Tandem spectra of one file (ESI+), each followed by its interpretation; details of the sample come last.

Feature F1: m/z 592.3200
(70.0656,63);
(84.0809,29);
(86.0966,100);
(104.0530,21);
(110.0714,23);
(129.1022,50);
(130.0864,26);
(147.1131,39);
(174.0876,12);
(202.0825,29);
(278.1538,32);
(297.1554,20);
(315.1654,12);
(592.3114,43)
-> By mass alone: 174.0876 C6H12N3O3+, 147.1131 C6H15N2O2+, 130.0864 C6H12NO2+, 129.1022 C6H13N2O+, 110.0714 C5H8N3+, 86.0966 C5H12N+, 84.0809 C5H10N+, 70.0656 C4H8N+. Formula: undetermined. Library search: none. Retention time: 26 s.

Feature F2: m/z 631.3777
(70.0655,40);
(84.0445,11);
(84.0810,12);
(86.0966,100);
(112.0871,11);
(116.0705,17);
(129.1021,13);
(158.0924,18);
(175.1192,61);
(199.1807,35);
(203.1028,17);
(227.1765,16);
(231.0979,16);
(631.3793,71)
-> Ion C27H51N8O9+, likely [M+H]+ of C27H50N8O9; structure open. Class: Polypeptides. Confidence 0.87. Retention time: 23 s.
Assigned peaks: 70.0655 = C4H8N+; 84.0445 = C4H6NO+; 84.0810 = C5H10N+; 86.0966 = C5H12N+; 112.0871 = C5H10N3+; 116.0705 = C5H10NO2+; 129.1021 = C6H13N2O+; 158.0924 = C6H12N3O2+; 175.1192 = C6H15N4O2+; 199.1807 = C11H23N2O+; 203.1028 = C8H15N2O4+; 227.1765 = C12H23N2O2+; 231.0979 = C9H15N2O5+; 631.3793 = C27H51N8O9+ (precursor)

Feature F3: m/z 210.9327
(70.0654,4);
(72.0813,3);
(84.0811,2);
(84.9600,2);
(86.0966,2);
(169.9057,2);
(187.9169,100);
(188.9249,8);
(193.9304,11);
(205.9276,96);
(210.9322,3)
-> Likely inorganic or metal-containing ion. Confidence 0.80. Retention time: 42 s.

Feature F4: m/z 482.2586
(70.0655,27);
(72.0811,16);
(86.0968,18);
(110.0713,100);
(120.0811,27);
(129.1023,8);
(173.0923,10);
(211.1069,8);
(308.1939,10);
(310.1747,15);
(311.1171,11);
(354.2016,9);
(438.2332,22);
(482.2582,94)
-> Best ion formula, uncertain: C20H37N5NaO7+. Confidence 0.75. Retention time: 35 s.
Assigned peaks: 70.0655 = C4H8N+; 72.0811 = C4H10N+; 86.0968 = C5H12N+; 110.0713 = C5H8N3+; 120.0811 = C8H10N+; 129.1023 = C6H13N2O+; 173.0923 = C7H13N2O3+; 310.1747 = C13H25N3NaO4+; 438.2332 = C18H33N5NaO6+ (C2H4O lost); 482.2582 = C20H37N5NaO7+ (precursor)

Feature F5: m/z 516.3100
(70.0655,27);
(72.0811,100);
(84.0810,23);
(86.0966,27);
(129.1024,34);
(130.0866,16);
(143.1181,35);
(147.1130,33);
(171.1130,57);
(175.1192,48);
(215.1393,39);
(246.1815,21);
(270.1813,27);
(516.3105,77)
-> By mass alone: 171.1130 C8H15N2O2+, 147.1130 C6H15N2O2+, 143.1181 C7H15N2O+, 130.0866 C6H12NO2+, 129.1024 C6H13N2O+, 86.0966 C5H12N+, 84.0810 C5H10N+, 72.0811 C4H10N+, 70.0655 C4H8N+. Formula: undetermined. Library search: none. Retention time: 19 s.

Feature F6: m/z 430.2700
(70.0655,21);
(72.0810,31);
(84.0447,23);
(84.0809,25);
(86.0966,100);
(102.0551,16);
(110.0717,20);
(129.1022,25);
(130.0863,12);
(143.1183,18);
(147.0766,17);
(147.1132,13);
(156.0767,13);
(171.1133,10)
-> Tentative formulas, best first: C24H36N3O4+ (100% of fragment height). Top candidate: [M+H]+ of C24H35N3O4. Under C24H36N3O4+: fragment formulas: 171.1133 C8H15N2O2+, 156.0767 C6H10N3O2+, 147.1132 C6H15N2O2+, 147.0766 C5H11N2O3+, 143.1183 C7H15N2O+, 130.0863 C6H12NO2+, 129.1022 C6H13N2O+, 110.0717 C5H8N3+, 102.0551 C4H8NO2+, 86.0966 C5H12N+, 84.0809 C5H10N+, 84.0447 C4H6NO+, 72.0810 C4H10N+, 70.0655 C4H8N+. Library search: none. Retention time: 38 s.

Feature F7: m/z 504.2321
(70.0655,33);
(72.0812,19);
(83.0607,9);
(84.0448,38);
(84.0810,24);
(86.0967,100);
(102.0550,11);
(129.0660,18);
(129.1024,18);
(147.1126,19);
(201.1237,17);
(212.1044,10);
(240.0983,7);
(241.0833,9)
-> Ion C20H34N5O10+, likely [M+H]+ of C20H33N5O10; structure open. A better scan would help confirm this. Confidence 0.83. Retention time: 35 s.
Assigned peaks: 70.0655 = C4H8N+; 72.0812 = C4H10N+; 83.0607 = C4H7N2+; 84.0448 = C4H6NO+; 84.0810 = C5H10N+; 86.0967 = C5H12N+; 102.0550 = C4H8NO2+; 129.0660 = C5H9N2O2+; 129.1024 = C6H13N2O+; 147.1126 = C6H15N2O2+; 201.1237 = C9H17N2O3+; 240.0983 = C10H14N3O4+

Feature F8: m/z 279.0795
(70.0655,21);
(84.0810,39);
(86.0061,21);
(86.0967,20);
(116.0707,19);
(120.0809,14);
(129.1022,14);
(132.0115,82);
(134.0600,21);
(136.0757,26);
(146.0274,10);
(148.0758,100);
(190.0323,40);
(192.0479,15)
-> Tentatively O=C(O)C1CSC(Cc2c[nH]c3ccc(O)cc23)N1 (C13H14N2O3S, [M+H]+). Confidence 0.66. Retention time: 34 s.
Assigned peaks: 70.0655 = C4H8N+; 84.0810 = C5H10N+; 86.0061 = C3H4NS+; 116.0707 = C5H10NO2+; 120.0809 = C8H10N+; 132.0115 = C4H6NO2S+; 134.0600 = C8H8NO+; 136.0757 = C8H10NO+; 146.0274 = C5H8NO2S+; 148.0758 = C9H10NO+; 190.0323 = C10H8NOS+ (C3H7NO2 lost); 192.0479 = C10H10NOS+ (C3H5NO2 lost)
Ranked candidates for C13H14N2O3S [M+H]+: O=C(O)C1CSC(Cc2c[nH]c3ccc(O)cc23)N1, p=0.66; none of these, p=0.34

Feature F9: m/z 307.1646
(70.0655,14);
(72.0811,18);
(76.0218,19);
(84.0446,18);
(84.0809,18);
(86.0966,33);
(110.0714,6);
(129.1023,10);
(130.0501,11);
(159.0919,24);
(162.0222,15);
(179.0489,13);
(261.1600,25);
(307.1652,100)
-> Best ion formula, uncertain: C16H23N2O4+. A better scan would help confirm this. Confidence 0.70. Retention time: 24 s.
Assigned peaks: 70.0655 = C4H8N+; 72.0811 = C4H10N+; 84.0446 = C4H6NO+; 84.0809 = C5H10N+; 86.0966 = C5H12N+; 129.1023 = C6H13N2O+; 130.0501 = C5H8NO3+; 159.0919 = C10H11N2+; 179.0489 = C13H7O+; 261.1600 = C15H21N2O2+ (CH2O2 lost); 307.1652 = C16H23N2O4+ (precursor)

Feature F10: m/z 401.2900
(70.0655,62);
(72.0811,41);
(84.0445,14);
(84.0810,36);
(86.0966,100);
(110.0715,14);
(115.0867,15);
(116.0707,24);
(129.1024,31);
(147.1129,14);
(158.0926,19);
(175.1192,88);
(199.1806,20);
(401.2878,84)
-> By mass alone: 158.0926 C6H12N3O2+, 147.1129 C6H15N2O2+, 129.1024 C6H13N2O+, 116.0707 C5H10NO2+, 115.0867 C5H11N2O+, 110.0715 C5H8N3+, 86.0966 C5H12N+, 84.0810 C5H10N+, 84.0445 C4H6NO+, 72.0811 C4H10N+, 70.0655 C4H8N+. Tentative formulas, best first: C23H37N4O2+ (97% of fragment height). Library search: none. Retention time: 20 s.

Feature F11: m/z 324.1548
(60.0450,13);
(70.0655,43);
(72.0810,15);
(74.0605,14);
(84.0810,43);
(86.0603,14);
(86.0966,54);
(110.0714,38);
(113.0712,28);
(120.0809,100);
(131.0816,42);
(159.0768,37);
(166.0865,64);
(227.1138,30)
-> Likely Ala-Ser-Phe, CC(N)C(=O)NC(CO)C(=O)NC(Cc1ccccc1)C(=O)O or a close isomer (C15H21N3O5, [M+H]+). Class: Polypeptides. Confidence 0.74. Retention time: 42 s.
Assigned peaks: 60.0450 = C2H6NO+; 70.0655 = C4H8N+; 72.0810 = C4H10N+; 74.0605 = C3H8NO+; 84.0810 = C5H10N+; 86.0603 = C4H8NO+; 86.0966 = C5H12N+; 110.0714 = C5H8N3+; 113.0712 = C5H9N2O+; 120.0809 = C8H10N+; 131.0816 = C5H11N2O2+; 159.0768 = C6H11N2O3+; 166.0865 = C9H12NO2+
Ranked candidates for C15H21N3O5 [M+H]+: Ala-Ser-Phe, CC(N)C(=O)NC(CO)C(=O)NC(Cc1ccccc1)C(=O)O, p=0.74; none of these, p=0.26

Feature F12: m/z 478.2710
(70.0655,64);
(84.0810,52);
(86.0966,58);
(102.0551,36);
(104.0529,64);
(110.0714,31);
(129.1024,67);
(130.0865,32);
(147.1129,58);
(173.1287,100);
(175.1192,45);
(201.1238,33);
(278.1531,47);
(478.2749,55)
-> By mass alone: 173.1287 C8H17N2O2+, 147.1129 C6H15N2O2+, 130.0865 C6H12NO2+, 129.1024 C6H13N2O+, 110.0714 C5H8N3+, 102.0551 C4H8NO2+, 86.0966 C5H12N+, 84.0810 C5H10N+, 70.0655 C4H8N+. Formula: undetermined. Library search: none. Retention time: 22 s.

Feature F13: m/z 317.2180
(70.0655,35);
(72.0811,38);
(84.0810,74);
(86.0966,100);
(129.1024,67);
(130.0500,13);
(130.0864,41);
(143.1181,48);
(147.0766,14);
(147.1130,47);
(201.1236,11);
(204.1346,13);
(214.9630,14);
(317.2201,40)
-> Tentatively isoleucylglycyllysine, CCC(C)C(N)C(=O)NCC(=O)NC(CCCCN)C(=O)O or a related isomer (C14H28N4O4, [M+H]+). Class: Polypeptides. Confidence 0.51. Retention time: 19 s.
Assigned peaks: 70.0655 = C4H8N+; 72.0811 = C4H10N+; 84.0810 = C5H10N+; 86.0966 = C5H12N+; 129.1024 = C6H13N2O+; 130.0500 = C5H8NO3+; 130.0864 = C6H12NO2+; 143.1181 = C7H15N2O+; 147.0766 = C5H11N2O3+; 147.1130 = C6H15N2O2+; 201.1236 = C9H17N2O3+; 204.1346 = C8H18N3O3+; 317.2201 = C14H29N4O4+ (precursor)
Ranked candidates for C14H28N4O4 [M+H]+: leucylglycyllysine, CC(C)CC(N)C(=O)NCC(=O)NC(CCCCN)C(=O)O, p=0.09; isoleucylglycyllysine, CCC(C)C(N)C(=O)NCC(=O)NC(CCCCN)C(=O)O, p=0.07; glycylisoleucyllysine, CCC(C)C(NC(=O)CN)C(=O)NC(CCCCN)C(=O)O, p=0.04; none of these, p=0.80

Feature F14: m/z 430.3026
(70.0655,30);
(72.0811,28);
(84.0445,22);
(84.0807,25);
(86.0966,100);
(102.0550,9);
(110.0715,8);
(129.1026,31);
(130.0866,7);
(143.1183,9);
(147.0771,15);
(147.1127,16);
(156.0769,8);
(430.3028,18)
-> Tentatively CCC(C)C(N)C(=O)NC(C(=O)NC(C)C(=O)NC(CCCCN)C(=O)O)C(C)C or a related isomer (C20H39N5O5, [M+H]+). Class: Polypeptides. Confidence 0.52. Retention time: 41 s.
Assigned peaks: 70.0655 = C4H8N+; 72.0811 = C4H10N+; 84.0445 = C4H6NO+; 84.0807 = C5H10N+; 86.0966 = C5H12N+; 102.0550 = C4H8NO2+; 110.0715 = C5H8N3+; 129.1026 = C6H13N2O+; 130.0866 = C6H12NO2+; 143.1183 = C7H15N2O+; 147.0771 = C5H11N2O3+; 147.1127 = C6H15N2O2+; 156.0769 = C6H10N3O2+; 430.3028 = C20H40N5O5+ (precursor)

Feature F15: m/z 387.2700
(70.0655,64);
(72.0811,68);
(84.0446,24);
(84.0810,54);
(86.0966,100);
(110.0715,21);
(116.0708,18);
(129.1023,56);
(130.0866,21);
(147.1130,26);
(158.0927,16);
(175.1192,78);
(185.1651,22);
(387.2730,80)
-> Tentatively isoleucylvalylarginine, CCC(C)C(N)C(=O)NC(C(=O)NC(CCCN=C(N)N)C(=O)O)C(C)C or a related isomer (C17H34N6O4, [M+H]+). Class: Polypeptides. Confidence 0.52. Retention time: 20 s.
Assigned peaks: 70.0655 = C4H8N+; 72.0811 = C4H10N+; 84.0446 = C4H6NO+; 84.0810 = C5H10N+; 86.0966 = C5H12N+; 110.0715 = C5H8N3+; 116.0708 = C5H10NO2+; 129.1023 = C6H13N2O+; 130.0866 = C6H12NO2+; 147.1130 = C6H15N2O2+; 158.0927 = C6H12N3O2+; 175.1192 = C6H15N4O2+; 185.1651 = C10H21N2O+; 387.2730 = C17H35N6O4+ (precursor)
Ranked candidates for C17H34N6O4 [M+H]+: isoleucylvalylarginine, CCC(C)C(N)C(=O)NC(C(=O)NC(CCCN=C(N)N)C(=O)O)C(C)C, p=0.19; leucylvalylarginine, CC(C)CC(N)C(=O)NC(C(=O)NC(CCCNC(=N)N)C(=O)O)C(C)C, p=0.08; valylleucylarginine, CC(C)CC(NC(=O)C(N)C(C)C)C(=O)NC(CCCN=C(N)N)C(=O)O, p=0.05; VIR, CCC(C)C(NC(=O)C(N)C(C)C)C(=O)NC(CCCN=C(N)N)C(=O)O, p=0.05; none of these, p=0.63

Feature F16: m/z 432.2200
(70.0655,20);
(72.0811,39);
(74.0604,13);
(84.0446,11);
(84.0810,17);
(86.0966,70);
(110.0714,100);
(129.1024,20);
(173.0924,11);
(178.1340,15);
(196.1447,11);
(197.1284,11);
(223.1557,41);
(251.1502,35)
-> By mass alone: 173.0924 C7H13N2O3+, 129.1024 C6H13N2O+, 110.0714 C5H8N3+, 86.0966 C5H12N+, 84.0810 C5H10N+, 84.0446 C4H6NO+, 74.0604 C3H8NO+, 72.0811 C4H10N+, 70.0655 C4H8N+. Formula: undetermined. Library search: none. Retention time: 29 s.

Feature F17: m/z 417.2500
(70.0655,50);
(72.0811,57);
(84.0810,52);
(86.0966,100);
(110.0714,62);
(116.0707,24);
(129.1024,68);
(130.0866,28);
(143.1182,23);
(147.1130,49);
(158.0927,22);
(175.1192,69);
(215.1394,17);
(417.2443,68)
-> Tentative formulas, best first: C22H33N4O4+ (97% of fragment height). Top candidate: [M+H]+ of C22H32N4O4. Under C22H33N4O4+: assigned ions: 215.1394 C10H19N2O3+, 175.1192 C6H15N4O2+, 158.0927 C6H12N3O2+, 147.1130 C6H15N2O2+, 143.1182 C7H15N2O+, 130.0866 C6H12NO2+, 129.1024 C6H13N2O+, 116.0707 C5H10NO2+, 110.0714 C5H8N3+, 86.0966 C5H12N+, 84.0810 C5H10N+, 72.0811 C4H10N+, 70.0655 C4H8N+. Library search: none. Retention time: 19 s.

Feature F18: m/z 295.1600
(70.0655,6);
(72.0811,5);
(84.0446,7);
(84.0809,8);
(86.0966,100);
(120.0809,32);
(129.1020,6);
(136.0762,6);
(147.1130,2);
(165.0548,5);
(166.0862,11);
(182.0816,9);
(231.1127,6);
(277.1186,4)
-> By mass alone: 136.0762 C8H10NO+, 120.0809 C8H10N+, 86.0966 C5H12N+, 84.0809 C5H10N+, 84.0446 C4H6NO+, 72.0811 C4H10N+, 70.0655 C4H8N+. Formula: undetermined. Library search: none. Retention time: 37 s.

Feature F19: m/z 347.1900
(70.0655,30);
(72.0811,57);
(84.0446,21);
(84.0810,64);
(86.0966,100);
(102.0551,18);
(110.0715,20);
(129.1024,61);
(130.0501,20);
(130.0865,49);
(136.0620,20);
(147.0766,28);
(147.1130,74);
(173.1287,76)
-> By mass alone: 173.1287 C8H17N2O2+, 147.1130 C6H15N2O2+, 147.0766 C5H11N2O3+, 136.0620 C5H6N5+, 130.0865 C6H12NO2+, 130.0501 C5H8NO3+, 129.1024 C6H13N2O+, 110.0715 C5H8N3+, 102.0551 C4H8NO2+, 86.0966 C5H12N+, 84.0810 C5H10N+, 84.0446 C4H6NO+, 72.0811 C4H10N+, 70.0655 C4H8N+. Formula: undetermined. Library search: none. Retention time: 20 s.

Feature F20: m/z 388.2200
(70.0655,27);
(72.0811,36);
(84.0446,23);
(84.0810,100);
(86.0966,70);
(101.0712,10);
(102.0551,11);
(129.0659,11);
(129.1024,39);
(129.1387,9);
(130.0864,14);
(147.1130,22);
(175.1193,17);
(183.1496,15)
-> Best ion formula, uncertain: C16H30N5O6+. Confidence 0.56. Retention time: 24 s.
Assigned peaks: 70.0655 = C4H8N+; 72.0811 = C4H10N+; 84.0446 = C4H6NO+; 84.0810 = C5H10N+; 86.0966 = C5H12N+; 101.0712 = C4H9N2O+; 102.0551 = C4H8NO2+; 129.0659 = C5H9N2O2+; 129.1024 = C6H13N2O+; 129.1387 = C7H17N2+; 130.0864 = C6H12NO2+; 147.1130 = C6H15N2O2+; 175.1193 = C6H15N4O2+; 183.1496 = C10H19N2O+

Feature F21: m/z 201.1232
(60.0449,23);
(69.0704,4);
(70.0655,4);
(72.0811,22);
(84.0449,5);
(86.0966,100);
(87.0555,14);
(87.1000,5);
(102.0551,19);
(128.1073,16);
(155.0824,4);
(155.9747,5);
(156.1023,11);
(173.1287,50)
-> Ion C9H17N2O3+, likely [M+H]+ of C9H16N2O3; structure open. Class: Carboxylic acids and derivatives. Confidence 0.87. Retention time: 45 s.
Assigned peaks: 60.0449 = C2H6NO+; 70.0655 = C4H8N+; 72.0811 = C4H10N+; 84.0449 = C4H6NO+; 86.0966 = C5H12N+; 87.0555 = C3H7N2O+; 102.0551 = C4H8NO2+ (C5H9NO lost); 128.1073 = C7H14NO+ (C2H3NO2 lost); 156.1023 = C8H14NO2+ (CH3NO lost); 173.1287 = C8H17N2O2+ (CO lost)
Ranked candidates for C9H16N2O3 [M+H]+: Cyclo-(Ile-Ser), CCC(C)C1NC(=O)C(CO)NC1=O, p=0.29; CC(C)CC1N=C(O)C(CO)N=C1O, p=0.19; none of these, p=0.52

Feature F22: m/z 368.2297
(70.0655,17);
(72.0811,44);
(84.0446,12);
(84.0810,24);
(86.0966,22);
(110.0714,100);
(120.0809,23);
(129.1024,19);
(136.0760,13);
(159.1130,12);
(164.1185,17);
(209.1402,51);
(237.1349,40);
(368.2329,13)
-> Ion C17H30N5O4+, likely [M+H]+ of C17H29N5O4; structure open. Confidence 0.97. Retention time: 28 s.
Assigned peaks: 70.0655 = C4H8N+; 72.0811 = C4H10N+; 84.0446 = C4H6NO+; 84.0810 = C5H10N+; 86.0966 = C5H12N+; 110.0714 = C5H8N3+; 120.0809 = C8H10N+; 129.1024 = C6H13N2O+; 136.0760 = C8H10NO+; 159.1130 = C7H15N2O2+; 164.1185 = C9H14N3+; 209.1402 = C10H17N4O+; 237.1349 = C11H17N4O2+; 368.2329 = C17H30N5O4+ (precursor)
Ranked candidates for C17H29N5O4 [M+H]+: CCC(C)C(NC(=O)C(NC(=O)C(N)Cc1cnc[nH]1)C(C)C)C(=O)O, p=0.17; CC(C)CC(NC(=O)C(NC(=O)C(N)Cc1cnc[nH]1)C(C)C)C(=O)O, p=0.06; none of these, p=0.77

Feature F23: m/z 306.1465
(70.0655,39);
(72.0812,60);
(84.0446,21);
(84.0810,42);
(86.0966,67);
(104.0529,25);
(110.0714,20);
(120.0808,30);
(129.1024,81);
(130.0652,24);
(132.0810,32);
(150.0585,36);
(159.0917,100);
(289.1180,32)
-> Best ion formula, uncertain: C15H20N3O4+. Confidence 0.64. Retention time: 30 s.
Assigned peaks: 70.0655 = C4H8N+; 72.0812 = C4H10N+; 84.0446 = C4H6NO+; 84.0810 = C5H10N+; 86.0966 = C5H12N+; 110.0714 = C5H8N3+; 120.0808 = C8H10N+; 129.1024 = C6H13N2O+; 130.0652 = C9H8N+; 132.0810 = C9H10N+; 159.0917 = C10H11N2+; 289.1180 = C15H17N2O4+ (NH3 lost)

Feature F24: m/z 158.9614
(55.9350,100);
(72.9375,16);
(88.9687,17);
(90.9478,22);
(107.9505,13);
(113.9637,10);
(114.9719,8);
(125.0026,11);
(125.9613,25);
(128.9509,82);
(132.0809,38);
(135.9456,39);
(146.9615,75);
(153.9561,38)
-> Likely inorganic or metal-containing ion. Confidence 0.80. Retention time: 47 s.

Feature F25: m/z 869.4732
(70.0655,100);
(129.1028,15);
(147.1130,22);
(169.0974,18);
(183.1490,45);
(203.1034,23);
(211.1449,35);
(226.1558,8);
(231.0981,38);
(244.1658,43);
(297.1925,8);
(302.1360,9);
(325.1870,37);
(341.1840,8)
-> Tentatively CC(C)CC(NC(=O)C1CCCN1C(=O)C(C)NC(=O)C(CCC(=O)O)NC(=O)C(N)C(C)O)C(=O)NC(CC(N)=O)C(=O)N1CCCC1C(=O)NC(CCCCN)C(=O)O or a related isomer (C38H64N10O13, [M+H]+). Class: Polypeptides. Confidence 0.50. Retention time: 28 s.
Assigned peaks: 70.0655 = C4H8N+; 129.1028 = C6H13N2O+; 147.1130 = C6H15N2O2+; 169.0974 = C8H13N2O2+; 183.1490 = C10H19N2O+; 211.1449 = C11H19N2O2+; 226.1558 = C11H20N3O2+; 231.0981 = C9H15N2O5+; 244.1658 = C11H22N3O3+; 341.1840 = C16H21N8O+
Ranked candidates for C38H64N10O13 [M+H]+: CC(C)CC(NC(=O)C1CCCN1C(=O)C(C)NC(=O)C(CCC(=O)O)NC(=O)C(N)C(C)O)C(=O)NC(CC(N)=O)C(=O)N1CCCC1C(=O)NC(CCCCN)C(=O)O, p=0.26; CCC(C)C(NC(=O)C1CCCN1C(=O)C(C)NC(=O)C(CCC(=O)O)NC(=O)C(N)C(C)O)C(=O)NC(CC(N)=O)C(=O)N1CCCC1C(=O)NC(CCCCN)C(=O)O (in silico), p=0.03; none of these, p=0.71

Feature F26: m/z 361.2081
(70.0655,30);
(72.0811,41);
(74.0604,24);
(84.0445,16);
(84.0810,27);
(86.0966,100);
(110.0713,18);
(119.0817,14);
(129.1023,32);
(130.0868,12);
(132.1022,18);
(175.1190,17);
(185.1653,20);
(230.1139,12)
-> Best ion formula, uncertain: C15H29N4O6+. Confidence 0.56. Retention time: 29 s.
Assigned peaks: 70.0655 = C4H8N+; 72.0811 = C4H10N+; 74.0604 = C3H8NO+; 84.0445 = C4H6NO+; 84.0810 = C5H10N+; 86.0966 = C5H12N+; 110.0713 = C5H8N3+; 119.0817 = C4H11N2O2+; 129.1023 = C6H13N2O+; 130.0868 = C6H12NO2+; 132.1022 = C6H14NO2+; 175.1190 = C6H15N4O2+; 185.1653 = C10H21N2O+; 230.1139 = C9H16N3O4+

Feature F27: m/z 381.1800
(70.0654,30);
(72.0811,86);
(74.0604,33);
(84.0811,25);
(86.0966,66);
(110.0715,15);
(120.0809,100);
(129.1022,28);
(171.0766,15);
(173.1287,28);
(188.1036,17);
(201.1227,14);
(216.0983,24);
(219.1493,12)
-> Best ion formula, uncertain: C14H29N4O6S+. This ion alone may not settle the call. Confidence 0.88. Retention time: 43 s.
Assigned peaks: 70.0654 = C4H8N+; 72.0811 = C4H10N+; 74.0604 = C3H8NO+; 84.0811 = C5H10N+; 86.0966 = C5H12N+; 110.0715 = C5H8N3+; 120.0809 = C8H10N+; 129.1022 = C6H13N2O+; 171.0766 = C7H11N2O3+; 173.1287 = C8H17N2O2+; 188.1036 = C7H14N3O3+; 201.1227 = C9H17N2O3+; 216.0983 = C8H14N3O4+; 219.1493 = C13H19N2O+

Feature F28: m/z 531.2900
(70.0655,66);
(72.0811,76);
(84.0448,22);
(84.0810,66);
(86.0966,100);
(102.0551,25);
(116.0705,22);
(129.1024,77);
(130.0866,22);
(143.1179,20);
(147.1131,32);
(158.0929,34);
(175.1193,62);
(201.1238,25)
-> By mass alone: 147.1131 C6H15N2O2+, 143.1179 C7H15N2O+, 130.0866 C6H12NO2+, 129.1024 C6H13N2O+, 116.0705 C5H10NO2+, 102.0551 C4H8NO2+, 86.0966 C5H12N+, 84.0810 C5H10N+, 84.0448 C4H6NO+, 72.0811 C4H10N+, 70.0655 C4H8N+. Formula: undetermined. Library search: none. Retention time: 21 s.

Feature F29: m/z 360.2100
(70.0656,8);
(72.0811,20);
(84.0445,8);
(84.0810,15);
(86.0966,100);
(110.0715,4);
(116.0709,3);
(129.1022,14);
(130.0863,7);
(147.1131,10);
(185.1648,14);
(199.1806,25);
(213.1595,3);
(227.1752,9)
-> By mass alone: 147.1131 C6H15N2O2+, 130.0863 C6H12NO2+, 129.1022 C6H13N2O+, 86.0966 C5H12N+, 84.0810 C5H10N+, 84.0445 C4H6NO+, 72.0811 C4H10N+, 70.0656 C4H8N+. Tentative formulas, best first: C20H30N3OS+ (67% of fragment height). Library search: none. Retention time: 41 s.

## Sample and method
Organism: Mus musculus
Instrument: Q Exactive
Sample: material: colon; extract: methanol-water (1:1); method: reverse phase C18, positive ESI, Q Exactive
Data set: ABX 3D Mouse Plates 1-16
